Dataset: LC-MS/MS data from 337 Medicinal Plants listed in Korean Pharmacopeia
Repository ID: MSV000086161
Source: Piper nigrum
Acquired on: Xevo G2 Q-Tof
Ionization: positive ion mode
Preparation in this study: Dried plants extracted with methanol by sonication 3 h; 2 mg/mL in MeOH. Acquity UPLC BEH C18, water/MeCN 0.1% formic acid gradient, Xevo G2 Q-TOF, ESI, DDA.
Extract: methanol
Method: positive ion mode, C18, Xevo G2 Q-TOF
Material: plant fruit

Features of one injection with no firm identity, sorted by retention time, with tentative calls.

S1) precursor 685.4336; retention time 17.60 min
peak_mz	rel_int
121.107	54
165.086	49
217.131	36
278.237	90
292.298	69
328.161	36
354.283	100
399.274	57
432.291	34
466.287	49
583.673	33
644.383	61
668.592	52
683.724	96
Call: Ion formula C42H63NaO4P+; adduct and structure open. This ion alone may not settle the call.

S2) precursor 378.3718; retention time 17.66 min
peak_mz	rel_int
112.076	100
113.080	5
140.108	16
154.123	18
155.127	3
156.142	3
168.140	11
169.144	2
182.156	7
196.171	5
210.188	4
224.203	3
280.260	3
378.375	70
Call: Tentatively the lipid FA 20:1 amide of piperidine (C25H47NO, [M+H]+).
Peak assignments: 112.076 C6H10NO+; 140.108 C8H14NO+; 154.123 C9H16NO+; 168.140 C10H18NO+; 182.156 C11H20NO+; 196.171 C12H22NO+; 210.188 C13H24NO+; 378.375 precursor

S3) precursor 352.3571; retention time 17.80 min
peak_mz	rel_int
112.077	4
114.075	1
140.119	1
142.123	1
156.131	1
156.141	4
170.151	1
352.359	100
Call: Ion formula probably C23H46NO+.

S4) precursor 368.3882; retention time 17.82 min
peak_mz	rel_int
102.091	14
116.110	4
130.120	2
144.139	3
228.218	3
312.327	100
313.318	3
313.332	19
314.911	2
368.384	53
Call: Precursor loses C4H8 to 312.327. Candidate ion formulas, none certain: C24H50NO+ 0.56. If right, neutral C24H49NO, [M+H]+. Under C24H50NO+: peaks explained: 312.327 C20H42NO+, 102.091 C5H12NO+. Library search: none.
